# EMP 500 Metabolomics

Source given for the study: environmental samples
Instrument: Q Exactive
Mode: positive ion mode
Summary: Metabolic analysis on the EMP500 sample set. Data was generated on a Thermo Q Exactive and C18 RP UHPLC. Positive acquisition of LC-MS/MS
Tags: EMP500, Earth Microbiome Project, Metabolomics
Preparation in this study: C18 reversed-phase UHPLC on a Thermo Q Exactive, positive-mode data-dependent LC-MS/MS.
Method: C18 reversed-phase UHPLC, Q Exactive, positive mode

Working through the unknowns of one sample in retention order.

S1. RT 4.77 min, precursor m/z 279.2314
55.0184 23 "C3H3O+";
57.0704 42 "C4H9+";
67.0546 74 "C5H7+";
69.0702 76 "C5H9+";
79.0544 24 "C6H7+";
81.0701 97 "C6H9+";
83.0857 38 "C6H11+";
93.0700 46 "C7H9+";
95.0856 100 "C7H11+";
107.0856 41 "C8H11+";
109.1012 64 "C8H13+";
121.1012 47 "C9H13+";
123.1170 36 "C9H15+";
135.1168 45 "C10H15+";
149.0235 86;
153.1275 62 "C10H17O+";
261.2209 37 "C18H29O+ loss of H2O";
279.2313 30 "C18H31O2+ precursor"
Call: Tentatively the lipid FA 18:2;O (C18H32O3, [M+H-H2O]+).

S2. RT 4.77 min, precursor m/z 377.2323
57.0704 16 "C4H9+";
121.0649 12 "C8H9O+";
159.0805 12 "C11H11O+";
167.1068 23 "C10H15O2+";
177.1275 100 "C12H17O+";
178.1308 6;
205.0861 11 "C12H13O3+";
261.1483 25 "C16H21O3+"
Call: C22H33O5+; most likely C22H32O5 as [M+H]+. No structure assigned.

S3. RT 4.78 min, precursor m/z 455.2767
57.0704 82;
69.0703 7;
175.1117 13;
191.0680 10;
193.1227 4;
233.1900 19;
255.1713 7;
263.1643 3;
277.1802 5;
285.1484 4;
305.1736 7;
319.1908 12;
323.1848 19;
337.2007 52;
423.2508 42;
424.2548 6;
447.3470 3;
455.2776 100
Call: Neutral losses: CH4O to 423.2508. Small ions: 69.0703 C5H9+, 57.0704 C4H9+. Candidate ion formulas, none certain: C23H39N2O7+ (90% of fragment height); C26H40NaO5+ (94% of fragment height). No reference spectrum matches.

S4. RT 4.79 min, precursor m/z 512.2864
57.0704 100 "C4H9+";
97.0649 12 "C6H9O+";
139.0754 14 "C8H11O2+";
167.1067 9 "C10H15O2+";
220.0708 57;
221.0743 11;
221.1174 9 "C13H17O3+";
249.1849 7 "C16H25O2+";
255.1719 7;
277.1794 38 "C17H25O3+";
279.1588 39 "C16H23O4+";
305.1737 8 "C18H25O4+";
314.1848 9;
345.2427 18 "C22H33O3+";
391.2114 7 "C22H31O6+";
407.2430 14 "C23H35O6+";
435.2379 46 "C24H35O7+ loss of C2H7NO2";
449.2534 8 "C25H37O7+ loss of CH5NO2"
Call: C26H42NO9+; most likely C26H38O9 as [M+NH4]+. No structure assigned.

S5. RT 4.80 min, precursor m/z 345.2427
57.0704 27 "C4H9+";
83.0857 13 "C6H11+";
93.0700 6 "C7H9+";
95.0855 9 "C7H11+";
111.0805 73 "C7H11O+";
139.0754 100 "C8H11O2+";
140.0787 4;
177.0547 5 "C10H9O3+";
187.1117 5 "C13H15O+";
205.1224 6 "C13H17O2+";
233.1174 12 "C14H17O3+";
261.1849 10 "C17H25O2+ loss of C5H8O";
289.1793 24 "C18H25O3+ loss of C4H8";
314.1738 4;
317.2473 26 "C21H33O2+ loss of CO";
345.2425 51 "C22H33O3+ precursor"
Call: C22H33O3+; most likely C22H32O3 as [M+H]+. No structure assigned.

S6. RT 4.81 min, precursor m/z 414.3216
57.0704 52 "C4H9+";
71.0859 46 "C5H11+";
85.1013 26 "C6H13+";
89.0598 62;
93.0699 9 "C7H9+";
119.0859 6 "C9H11+";
121.0648 73 "C8H9O+";
133.0861 31;
147.0804 8 "C10H11O+";
165.0912 49 "C10H13O2+";
177.1125 8;
209.1180 14 "C12H17O3+";
233.1536 14;
271.1539 100 "C14H23O5+";
272.1577 9;
354.2428 6;
386.3059 13;
397.2965 9 "C23H41O5+ loss of NH3"
Call: Tentatively nonoxynol 4, CCCCCCCCCc1ccc(OCCOCCOCCOCCO)cc1 or a related isomer (C23H40O5, [M+NH4]+).
Ranked candidates for C23H40O5 [M+NH4]+: 0.30 CCCCCCC(C)(C)c1ccc(OCCOCCOCCOCCO)cc1; 0.19 nonoxynol 4, CCCCCCCCCc1ccc(OCCOCCOCCOCCO)cc1; 0.51 none of these

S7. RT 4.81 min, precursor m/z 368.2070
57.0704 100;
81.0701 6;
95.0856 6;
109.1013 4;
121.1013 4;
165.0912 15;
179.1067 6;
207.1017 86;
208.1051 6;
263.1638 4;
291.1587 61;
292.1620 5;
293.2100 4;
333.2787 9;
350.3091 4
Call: Candidate ion formulas, none certain: C19H30NO6+ (85% of fragment height). If C19H30NO6+: main product ions: 293.2100 C18H29O3+, 291.1587 C17H23O4+, 263.1638 C16H23O3+, 207.1017 C12H15O3+, 179.1067 C11H15O2+, 165.0912 C10H13O2+, 121.1013 C9H13+, 109.1013 C8H13+, 95.0856 C7H11+, 81.0701 C6H9+, 57.0704 C4H9+. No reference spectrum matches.

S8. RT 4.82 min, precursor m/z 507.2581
57.0704 100 "C4H9+";
111.0806 5 "C7H11O+";
127.0754 10 "C7H11O2+";
139.0754 7 "C8H11O2+";
233.1902 44 "C16H25O+";
234.1935 13;
319.1538 5 "C18H23O5+";
363.1812 6 "C20H27O6+";
447.2381 5 "C25H35O7+ loss of C2H4O2"
Call: Tentative composition C27H39O9+.

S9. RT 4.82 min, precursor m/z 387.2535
57.0704 100 "C4H9+";
121.1012 5 "C9H13+";
257.1172 6 "C16H17O3+";
269.1896 7 "C19H25O+";
285.1844 16 "C19H25O2+";
313.1792 42 "C20H25O3+ loss of C4H10O";
314.1824 5;
331.1907 13 "C20H27O4+ loss of C4H8"
Call: C24H35O4+; most likely C24H34O4 as [M+H]+. No structure assigned.

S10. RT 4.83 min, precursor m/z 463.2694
57.0704 68 "C4H9+";
121.1012 4 "C9H13+";
177.1275 5 "C12H17O+";
233.1901 100 "C16H25O+";
234.1935 33;
257.1169 6 "C16H17O3+";
285.1845 36 "C19H25O2+";
301.1794 83 "C19H25O3+";
302.1828 34;
313.1792 59 "C20H25O3+";
331.1902 25 "C20H27O4+";
357.2429 40 "C23H33O3+";
358.2460 22
Call: Tentative composition C26H39O7+.

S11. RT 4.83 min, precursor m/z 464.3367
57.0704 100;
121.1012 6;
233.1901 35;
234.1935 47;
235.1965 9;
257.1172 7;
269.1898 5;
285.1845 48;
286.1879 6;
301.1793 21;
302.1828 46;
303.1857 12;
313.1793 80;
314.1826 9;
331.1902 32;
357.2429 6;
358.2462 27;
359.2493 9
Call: C27H46NO5+; most likely C27H42O5 as [M+NH4]+. No structure assigned. Some main peaks are unassigned, so the spectrum may be mixed.

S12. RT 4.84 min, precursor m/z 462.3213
177.1274 4 "C12H17O+";
233.1900 100 "C16H25O+";
234.1933 8;
301.1792 84 "C19H25O3+";
302.1825 8;
357.2426 44 "C23H33O3+";
358.2459 5
Call: Tentative composition C27H44NO5+.

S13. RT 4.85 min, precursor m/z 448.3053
57.0704 30 "C4H9+";
163.1119 6 "C11H15O+";
194.1300 4;
219.1747 100 "C15H23O+";
220.1783 6;
221.1536 4 "C14H21O2+";
233.1901 9 "C16H25O+";
287.1637 11 "C18H23O3+";
301.1794 20 "C19H25O3+";
315.1582 8;
357.2432 14 "C23H33O3+ loss of C3H9NO2";
371.2222 41 "C23H31O4+ loss of C3H11NO";
372.2252 4;
403.2482 4 "C24H35O5+ loss of C2H7N"
Call: C26H42NO5+; most likely C26H38O5 as [M+NH4]+. No structure assigned.

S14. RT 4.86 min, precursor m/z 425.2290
57.0704 36 "C4H9+";
69.0702 6 "C5H9+";
89.0598 55;
90.0631 4;
133.0861 35;
134.0893 4;
151.0966 3 "C6H15O4+";
165.0912 5 "C10H13O2+";
177.1125 6;
233.1533 5 "C15H21O2+";
239.1490 32;
240.1523 5;
249.1837 3;
277.1803 4 "C17H25O3+";
279.1588 5 "C16H23O4+";
305.1751 3 "C18H25O4+";
323.1859 4 "C18H27O5+";
425.2301 100 "C24H34NaO5+ precursor"
Call: C24H34NaO5+; most likely C24H34O5 as [M+Na]+. No structure assigned. A better scan would help confirm this.

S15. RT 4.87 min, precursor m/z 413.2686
57.0704 100 "C4H9+";
91.0543 8 "C7H7+";
117.0700 16 "C9H9+";
131.0856 8 "C10H11+";
133.1013 4 "C10H13+";
147.1168 11 "C11H15+";
159.1170 70 "C12H15+";
191.1432 58 "C13H19O+";
205.1588 6 "C14H21O+";
215.1797 34 "C16H23+";
233.1898 12 "C16H25O+";
283.1326 52 "C18H19O3+";
339.1955 8 "C22H27O3+ loss of C4H10O";
357.1678 48;
357.2065 5 "C22H29O4+ loss of C4H8";
358.1713 5;
395.2585 18 "C26H35O3+ loss of H2O";
413.2710 82 "C26H37O4+ precursor"
Call: Tentative composition C26H37O4+.
Ranked candidates for C26H36O4 [M+H]+: 0.18 CC(=O)C1C(OC(=O)C(C)(C)C)CC2C3CCC4=CC(=O)C=CC4(C)C3CCC21C; 0.06 CCCCC(=O)OC1(C(C)=O)CCC2C3CCC4=CC(=O)C=CC4(C)C3CCC21C; 0.05 CC(=O)C1CCC2C3CCC4=CC(=O)C=C(OC(=O)C(C)(C)C)C4(C)C3CCC12C; 0.71 none of these
